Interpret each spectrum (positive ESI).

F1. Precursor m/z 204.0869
'69.0699','153' "C5H9+"
'97.0652','353' "C6H9O+"
'123.0443','52' "C7H7O2+"
'138.0549','79' "C7H8NO2+"
'140.0705','429' "C7H10NO2+"
'141.0545','154' "C7H9O3+"
'168.0655','999' "C8H10NO3+"
'169.0495','835' "C8H9O4+"
'186.0762','134' "C8H12NO4+"
'187.0601','242' "C8H11O5+"
Identity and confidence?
Ion C8H14NO5+, likely [M+H]+ of C8H13NO5; structure open. (p = 0.88). Eluted at 108 s.

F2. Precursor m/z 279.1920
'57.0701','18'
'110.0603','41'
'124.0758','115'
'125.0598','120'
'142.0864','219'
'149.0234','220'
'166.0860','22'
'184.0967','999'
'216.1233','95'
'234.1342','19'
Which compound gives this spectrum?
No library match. Formula candidates: C12H27N2O5+ (score 0.82, explains 100%). Assuming C12H27N2O5+: peaks explained: 216.1233 C10H18NO4+, 184.0967 C9H14NO3+, 142.0864 C7H12NO2+, 125.0598 C7H9O2+, 124.0758 C7H10NO+, 110.0603 C6H8NO+. Eluted at 109 s.

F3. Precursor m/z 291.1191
'84.0445','153' "C4H6NO+"
'102.0553','312' "C4H8NO2+"
'116.0708','583' "C5H10NO2+"
'130.0499','258' "C5H8NO3+"
'144.0656','239' "C6H10NO3+"
'148.0605','999' "C5H10NO4+"
'219.0975','20'
'291.1187','18' "C11H19N2O7+ precursor"
What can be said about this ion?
Tentatively CC(O)C(=O)NC(C)C(=O)NC(CCC(=O)O)C(=O)O or a related isomer (C11H18N2O7, [M+H]+). (p = 0.69). Eluted at 111 s.
Ranked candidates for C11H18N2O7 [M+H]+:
  0.69 CC(O)C(=O)NC(C)C(=O)NC(CCC(=O)O)C(=O)O
  0.31 something else

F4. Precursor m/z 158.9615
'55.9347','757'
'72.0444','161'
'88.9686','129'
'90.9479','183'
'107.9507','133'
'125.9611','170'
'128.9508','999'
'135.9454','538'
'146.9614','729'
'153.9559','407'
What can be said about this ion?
Likely inorganic or metal-containing ion. (p = 0.80). Eluted at 117 s.

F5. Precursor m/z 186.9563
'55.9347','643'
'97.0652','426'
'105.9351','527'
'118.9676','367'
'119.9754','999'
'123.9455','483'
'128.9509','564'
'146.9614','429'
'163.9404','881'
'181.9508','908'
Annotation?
Likely inorganic or metal-containing ion. (p = 0.80). Eluted at 119 s.

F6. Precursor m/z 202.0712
'55.0181','425' "C3H3O+"
'59.0494','434' "C3H7O+"
'82.0653','236' "C5H8N+"
'84.0446','516' "C4H6NO+"
'100.0760','366' "C5H10NO+"
'110.0603','999' "C6H8NO+"
'125.0598','637' "C7H9O2+"
'142.0864','919'
'152.0706','874'
'184.0966','144'
Identity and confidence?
[M+H]+ of C8H11NO5; best candidate, uncertain: 2-(prop-2-enoylamino)pentanedioic acid, C=CC(=O)NC(CCC(=O)O)C(=O)O. (p = 0.63). Eluted at 120 s.
Ranked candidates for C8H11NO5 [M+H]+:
  0.63 2-(prop-2-enoylamino)pentanedioic acid, C=CC(=O)NC(CCC(=O)O)C(=O)O
  0.07 4-amino-5-oxo-5-prop-2-enoyloxypentanoic acid, C=CC(=O)OC(=O)C(N)CCC(=O)O
  0.04 1-(1-carboxyethyl)-5-oxopyrrolidine-2-carboxylic acid, CC(C(=O)O)N1C(=O)CCC1C(=O)O
  0.26 something else

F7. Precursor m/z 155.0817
'72.9372','58'
'86.0602','111' "C4H8NO+"
'90.9479','49'
'96.0447','151' "C5H6NO+"
'113.0712','121' "C5H9N2O+"
'113.9639','174'
'131.9742','82'
'138.0787','286' "C7H10N2O+•"
'141.0657','61' "C6H9N2O2+"
'155.0815','999' "C7H11N2O2+ precursor"
Annotation?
Ion C7H11N2O2+, likely [M+H]+ of C7H10N2O2; structure open. (p = 0.76). Eluted at 122 s.

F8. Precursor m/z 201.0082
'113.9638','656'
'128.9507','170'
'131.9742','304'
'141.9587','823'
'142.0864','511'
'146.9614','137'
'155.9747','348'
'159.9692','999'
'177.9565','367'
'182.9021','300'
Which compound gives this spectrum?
Likely inorganic or metal-containing ion. (p = 0.80). Eluted at 125 s.

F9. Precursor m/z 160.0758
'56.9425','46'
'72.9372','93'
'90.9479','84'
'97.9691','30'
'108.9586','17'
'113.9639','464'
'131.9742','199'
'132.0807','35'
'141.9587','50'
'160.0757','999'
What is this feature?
Best ion formula, uncertain: C10H10NO+. This ion alone may not settle the call. Eluted at 125 s.

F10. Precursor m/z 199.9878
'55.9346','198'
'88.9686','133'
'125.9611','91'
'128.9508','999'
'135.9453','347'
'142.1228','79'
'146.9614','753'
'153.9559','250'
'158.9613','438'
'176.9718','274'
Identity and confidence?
Likely inorganic or metal-containing ion. (p = 0.80). Eluted at 132 s.

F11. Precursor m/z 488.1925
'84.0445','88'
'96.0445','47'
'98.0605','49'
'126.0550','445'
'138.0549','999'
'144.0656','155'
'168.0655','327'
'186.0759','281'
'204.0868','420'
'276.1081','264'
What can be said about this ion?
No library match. Formula candidates: C25H30NO9+ (score 0.82, explains 88%). Assuming C25H30NO9+: peaks explained: 276.1081 C11H18NO7+, 204.0868 C8H14NO5+, 186.0759 C8H12NO4+, 168.0655 C8H10NO3+. Eluted at 133 s.

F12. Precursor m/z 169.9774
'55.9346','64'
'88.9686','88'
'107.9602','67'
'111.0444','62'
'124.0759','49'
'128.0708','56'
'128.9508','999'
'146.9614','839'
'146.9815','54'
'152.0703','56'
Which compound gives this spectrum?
Likely inorganic or metal-containing ion. (p = 0.80). Eluted at 133 s.

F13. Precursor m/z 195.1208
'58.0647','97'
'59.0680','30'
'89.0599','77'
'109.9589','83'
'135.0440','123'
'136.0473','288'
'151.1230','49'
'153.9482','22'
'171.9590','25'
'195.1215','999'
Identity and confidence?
Ion formula C11H16NO2+; adduct and structure open. What was isolated is the M+1 isotope of that ion. Eluted at 135 s.

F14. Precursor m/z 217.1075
'83.0493','122' "C5H7O+"
'89.0599','177' "C4H9O2+"
'100.0760','522'
'101.0601','139' "C5H9O2+"
'111.0443','568' "C6H7O2+"
'129.0547','171' "C6H9O3+"
'155.0703','847' "C8H11O3+"
'173.0809','999' "C8H13O4+"
'189.1234','103'
'217.1070','939' "C10H17O5+ precursor"
What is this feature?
Tentatively Lactone G (AA-DEG), O=C1CCCCC(=O)OCCOCCO1 or a related isomer (C10H16O5, [M+H]+). (p = 0.60). Eluted at 136 s.
Ranked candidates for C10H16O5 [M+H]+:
  0.30 Lactone G (AA-DEG), O=C1CCCCC(=O)OCCOCCO1
  0.70 something else

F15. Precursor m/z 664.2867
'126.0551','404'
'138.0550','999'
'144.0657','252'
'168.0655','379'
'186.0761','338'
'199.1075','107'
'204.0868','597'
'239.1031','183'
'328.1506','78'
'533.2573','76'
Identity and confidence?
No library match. Formula candidates: C35H42N3O10+ (score 0.10, explains 96%). Low-mass fragments fit 144.0657 C6H10NO3+, 138.0550 C7H8NO2+, 126.0551 C6H8NO2+. Eluted at 137 s.

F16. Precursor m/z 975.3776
'84.0446','53' "C4H6NO+"
'126.0550','338' "C6H8NO2+"
'138.0549','872' "C7H8NO2+"
'144.0656','129' "C6H10NO3+"
'168.0655','381' "C8H10NO3+"
'186.0760','366' "C8H12NO4+"
'204.0867','999' "C8H14NO5+"
'222.0975','151' "C8H16NO6+"
'276.1079','167' "C11H18NO7+"
'479.1870','179'
Annotation?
Tentatively CC(=O)NC1C(O)OC(CO)C(OC2OC(CO)C(OC3OC(CO)C(OC4OC(CO)C(O)C(OC(C)C(=O)O)C4NC(C)=O)C(O)C3NC(C)=O)C(OC(C)C(=O)O)C2NC(C)=O)C1O or a related isomer (C38H62N4O25, [M+H]+). Likely class: Organooxygen compounds. (p = 0.51). Eluted at 137 s.
Ranked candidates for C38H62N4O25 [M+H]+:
  0.25 CC(=O)NC1C(O)OC(CO)C(OC2OC(CO)C(OC3OC(CO)C(OC4OC(CO)C(O)C(OC(C)C(=O)O)C4NC(C)=O)C(O)C3NC(C)=O)C(OC(C)C(=O)O)C2NC(C)=O)C1O
  0.20 opyranose, CC(=O)NC1C(OC2C(CO)OC(OC3C(CO)OC(OC4C(CO)OC(O)C(NC(C)=O)C4OC(C)C(=O)O)C(NC(C)=O)C3O)C(NC(C)=O)C2OC(C)C(=O)O)OC(CO)C(O)C1O
  0.09 CC(=O)NC1C(O)OC(CO)C(OC2OC(CO)C(OC3OC(CO)C(OC4OC(CO)C(O)C(OC(=O)C(C)O)C4NC(C)=O)C(O)C3NC(C)=O)C(OC(=O)C(C)O)C2NC(C)=O)C1O
  0.46 something else

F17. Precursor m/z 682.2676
'96.0446','61' "C5H6NO+"
'126.0550','346' "C6H8NO2+"
'138.0549','999' "C7H8NO2+"
'144.0656','140' "C6H10NO3+"
'168.0655','366' "C8H10NO3+"
'186.0761','401' "C8H12NO4+"
'204.0868','943' "C8H14NO5+"
'222.0974','100' "C8H16NO6+"
'276.1080','186' "C11H18NO7+"
'479.1865','145' "C19H31N2O12+"
Identity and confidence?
[M+H-H2O]+ of C27H45N3O18; best candidate, uncertain: CC(=O)NC1C(O)OC(CO)C(OC2OC(CO)C(OC3OC(CO)C(O)C(O)C3NC(C)=O)C(OC(C)C(=O)O)C2NC(C)=O)C1O. (p = 0.50). Eluted at 137 s.
Ranked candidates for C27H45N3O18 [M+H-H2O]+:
  0.50 CC(=O)NC1C(O)OC(CO)C(OC2OC(CO)C(OC3OC(CO)C(O)C(O)C3NC(C)=O)C(OC(C)C(=O)O)C2NC(C)=O)C1O
  0.50 something else

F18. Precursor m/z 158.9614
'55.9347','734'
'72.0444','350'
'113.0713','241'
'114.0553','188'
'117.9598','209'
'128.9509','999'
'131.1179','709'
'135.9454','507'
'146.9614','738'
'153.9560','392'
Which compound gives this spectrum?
Likely inorganic or metal-containing ion. (p = 0.80). Eluted at 138 s.

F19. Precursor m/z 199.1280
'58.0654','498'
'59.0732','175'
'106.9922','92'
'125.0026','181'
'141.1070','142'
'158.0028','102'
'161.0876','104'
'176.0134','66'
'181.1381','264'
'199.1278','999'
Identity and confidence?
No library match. No confident formula. Low-mass fragments fit 58.0654 C3H8N+. Eluted at 138 s.

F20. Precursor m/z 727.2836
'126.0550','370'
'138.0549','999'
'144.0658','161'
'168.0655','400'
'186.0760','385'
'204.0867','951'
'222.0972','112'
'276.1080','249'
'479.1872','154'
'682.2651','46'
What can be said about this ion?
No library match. Formula candidates: C38H44N2NaO11+ (score 0.09, explains 87%). Low-mass fragments fit 144.0658 C6H10NO3+, 138.0549 C7H8NO2+, 126.0550 C6H8NO2+. Eluted at 139 s.

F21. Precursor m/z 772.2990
'84.0445','130' "C4H6NO+"
'126.0551','658' "C6H8NO2+"
'138.0549','950' "C7H8NO2+"
'144.0653','151' "C6H10NO3+"
'168.0655','378' "C8H10NO3+"
'186.0759','402' "C8H12NO4+"
'204.0864','127' "C8H14NO5+"
'276.1080','999' "C11H18NO7+"
'294.1202','63'
'479.1873','116' "C19H31N2O12+"
Which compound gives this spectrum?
Ion C30H50N3O20+, likely [M+H]+ of C30H49N3O20; structure open. (p = 0.85). Eluted at 141 s.
Ranked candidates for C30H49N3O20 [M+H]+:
  0.47 CC(=O)NC1C(OC2C(CO)OC(O)C(NC(C)=O)C2OC(C)C(=O)O)OC(CO)C(OC2OC(CO)C(O)C(OC(C)C(=O)O)C2NC(C)=O)C1O
  0.04 CC(=O)NC1C(OC2C(CO)OC(OC3C(CO)OC(O)C(NC(C)=O)C3OC(C)C(=O)O)C(NC(C)=O)C2OC(C)C(=O)O)OC(CO)C(O)C1O (in silico)
  0.49 something else

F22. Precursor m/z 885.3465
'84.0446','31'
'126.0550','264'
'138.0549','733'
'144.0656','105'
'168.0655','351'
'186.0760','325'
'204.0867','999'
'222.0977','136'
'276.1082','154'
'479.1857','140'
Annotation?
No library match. No confident formula. Low-mass fragments fit 144.0656 C6H10NO3+, 126.0550 C6H8NO2+. Eluted at 141 s.

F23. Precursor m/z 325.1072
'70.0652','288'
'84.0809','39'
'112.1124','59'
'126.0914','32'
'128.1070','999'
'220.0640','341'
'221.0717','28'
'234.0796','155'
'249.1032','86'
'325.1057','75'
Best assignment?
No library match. Formula candidates: C11H21N2O7S+ (score 0.54, explains 100%). The first would be C11H20N2O7S as [M+H]+. Assuming C11H21N2O7S+: fragments: 234.0796 C9H16NO4S+, 220.0640 C8H14NO4S+, 128.1070 C7H14NO+, 112.1124 C7H14N+, 70.0652 C4H8N+. Eluted at 141 s.

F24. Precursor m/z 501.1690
'113.0214','9'
'138.0548','27' "C7H8NO2+"
'208.0583','42' "C8H11NNaO4+"
'226.0688','144' "C8H13NNaO5+"
'244.0805','33'
'298.0900','142' "C11H17NNaO7+"
'351.1174','14'
'411.1368','29' "C16H24N2NaO9+"
'429.1479','250' "C16H26N2NaO10+"
'501.1687','999' "C19H30N2NaO12+ precursor"
What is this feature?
[M+Na]+ of C19H30N2O12, probably (NAG)(anNAM)-None, CC(=O)NC1C(OC2C3COC(O3)C(NC(C)=O)C2OC(C)C(=O)O)OC(CO)C(O)C1O. (p = 0.77). Eluted at 145 s.
Ranked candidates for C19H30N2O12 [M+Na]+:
  0.77 (NAG)(anNAM)-None, CC(=O)NC1C(OC2C3COC(O3)C(NC(C)=O)C2OC(C)C(=O)O)OC(CO)C(O)C1O
  0.23 something else

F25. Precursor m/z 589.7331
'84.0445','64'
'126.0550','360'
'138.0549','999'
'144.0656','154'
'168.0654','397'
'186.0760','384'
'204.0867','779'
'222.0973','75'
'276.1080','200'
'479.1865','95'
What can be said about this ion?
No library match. No confident formula. Low-mass fragments fit 144.0656 C6H10NO3+, 126.0550 C6H8NO2+, 84.0445 C4H6NO+. Eluted at 146 s.

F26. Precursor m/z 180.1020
'56.9650','86'
'97.9916','40'
'116.0021','27'
'121.0650','71' "C8H9O+"
'131.0490','25'
'134.0964','999' "C9H12N+"
'152.0705','21'
'162.0911','22'
'162.1277','172'
'180.1016','401' "C10H14NO2+ precursor"
What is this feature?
[M+H]+ of C10H13NO2; best candidate, uncertain: N-Methylphenylalanine, CNC(Cc1ccccc1)C(=O)O. (p = 0.58). Eluted at 147 s.
Ranked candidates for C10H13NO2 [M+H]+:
  0.58 N-Methylphenylalanine, CNC(Cc1ccccc1)C(=O)O
  0.42 something else

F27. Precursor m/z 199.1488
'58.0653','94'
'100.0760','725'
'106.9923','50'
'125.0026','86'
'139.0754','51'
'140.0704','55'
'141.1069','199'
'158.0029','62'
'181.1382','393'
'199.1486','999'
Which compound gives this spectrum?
Best ion formula, uncertain: C15H19+. This spectrum alone may not be enough to confirm it. Eluted at 147 s.

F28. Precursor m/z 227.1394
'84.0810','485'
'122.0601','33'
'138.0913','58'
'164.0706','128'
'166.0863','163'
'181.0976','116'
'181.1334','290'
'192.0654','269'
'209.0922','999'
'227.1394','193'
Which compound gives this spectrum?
Ion C11H19N2O3+, likely [M+H]+ of C11H18N2O3; structure open. Eluted at 148 s.

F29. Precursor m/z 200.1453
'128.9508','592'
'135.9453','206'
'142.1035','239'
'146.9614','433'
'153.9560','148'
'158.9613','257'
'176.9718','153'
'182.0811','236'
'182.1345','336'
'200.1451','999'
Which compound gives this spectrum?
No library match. No confident formula. Mass differences fit H2O to 182.1345. Eluted at 150 s.

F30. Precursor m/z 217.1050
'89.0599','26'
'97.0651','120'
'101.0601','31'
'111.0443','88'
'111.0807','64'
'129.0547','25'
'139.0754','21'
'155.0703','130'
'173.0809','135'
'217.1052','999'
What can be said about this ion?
Best ion formula, uncertain: C9H14N4NaO+. This scan alone may not settle the call. Eluted at 150 s.

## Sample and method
Organism listed for the study: Cyanobacteria
Acquired on: Q Exactive
Study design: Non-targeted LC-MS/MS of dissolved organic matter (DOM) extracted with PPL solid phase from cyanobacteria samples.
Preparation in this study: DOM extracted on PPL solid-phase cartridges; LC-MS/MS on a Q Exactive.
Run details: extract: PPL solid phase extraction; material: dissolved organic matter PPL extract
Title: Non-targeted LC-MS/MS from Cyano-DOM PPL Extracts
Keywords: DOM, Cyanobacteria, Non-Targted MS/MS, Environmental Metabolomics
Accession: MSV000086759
